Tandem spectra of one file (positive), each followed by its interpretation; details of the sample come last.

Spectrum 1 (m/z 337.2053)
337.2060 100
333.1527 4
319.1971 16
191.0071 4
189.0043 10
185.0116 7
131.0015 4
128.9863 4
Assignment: Tentative composition C19H30ClN2O+. This scan alone may not settle the call. Retention 8.0 min.

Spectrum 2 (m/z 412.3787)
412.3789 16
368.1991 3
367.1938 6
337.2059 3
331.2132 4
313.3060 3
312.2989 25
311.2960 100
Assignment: Tentative composition C25H50NO3+. Estimated probability 0.74. Retention 7.9 min.
Annotated peaks: 311.2960 C20H39O2+; 412.3789 C25H50NO3+ (precursor)
Candidates for C25H50NO3 [M]+, with the chance of each: 2-(4-methylmorpholin-4-ium-4-yl)ethyl octadecanoate, CCCCCCCCCCCCCCCCCC(=O)OCC[N+]1(C)CCOCC1 (24%); not listed (76%)

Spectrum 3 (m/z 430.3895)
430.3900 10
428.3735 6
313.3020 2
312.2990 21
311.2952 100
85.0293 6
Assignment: [M]+ of C25H52NO4; a weak lead is bis(2-hydroxyethyl)-methyl-(2-octadecanoyloxyethyl)azanium, CCCCCCCCCCCCCCCCCC(=O)OCC[N+](C)(CCO)CCO or something close to it. Estimated probability 0.62. Retention 7.6 min.
Annotated peaks: 85.0293 C4H5O2+; 311.2952 C20H39O2+; 430.3900 C25H52NO4+ (precursor)
Candidates, with the chance of each: bis(2-hydroxyethyl)-methyl-(2-octadecanoyloxyethyl)azanium, CCCCCCCCCCCCCCCCCC(=O)OCC[N+](C)(CCO)CCO as [M]+ (62%); 2-(2-prop-2-enoxyethoxy)ethyl octadecanoate, C=CCOCCOCCOC(=O)CCCCCCCCCCCCCCCCC as [M+NH4]+ (4%); 2-[2-[2-(methylamino)ethoxy]ethoxy]ethyl octadecanoate, CCCCCCCCCCCCCCCCCC(=O)OCCOCCOCCNC as [M+H]+ (3%); not listed (31%)

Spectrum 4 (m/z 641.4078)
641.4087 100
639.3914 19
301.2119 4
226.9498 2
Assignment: Tentative composition C36H58NaO8+. This scan alone may not settle the call. Retention 8.4 min.

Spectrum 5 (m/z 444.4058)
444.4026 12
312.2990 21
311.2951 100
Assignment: Tentative composition C26H54NO4+. This scan alone may not settle the call. Estimated probability 0.77. Retention 8.0 min.
Annotated peaks: 311.2951 C20H39O2+; 444.4026 C26H54NO4+ (precursor)

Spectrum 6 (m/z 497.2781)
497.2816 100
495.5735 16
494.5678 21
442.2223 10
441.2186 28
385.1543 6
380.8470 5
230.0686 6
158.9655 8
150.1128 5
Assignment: Tentative composition C24H41N4O5S+. This scan alone may not settle the call. Retention 7.8 min.

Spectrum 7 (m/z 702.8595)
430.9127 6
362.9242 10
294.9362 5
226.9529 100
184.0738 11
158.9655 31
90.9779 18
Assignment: Probably not a sample metabolite as such: salt cluster ion, C7H14O21P2Na9+. This scan alone may not settle the call. Estimated probability 0.80. Retention 9.5 min.

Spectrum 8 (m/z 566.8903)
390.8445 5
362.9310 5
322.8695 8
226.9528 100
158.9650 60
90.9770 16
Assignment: Likely inorganic or metal-containing ion. Estimated probability 0.80. Retention 9.3 min.

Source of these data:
Source: Mus musculus
MS platform: impact
Preparation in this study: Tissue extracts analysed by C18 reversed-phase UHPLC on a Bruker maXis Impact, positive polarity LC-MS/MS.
Sample: treatment: GBS colonization; method: C18 RP-UHPLC positive maXis Impact; material: vagina
MassIVE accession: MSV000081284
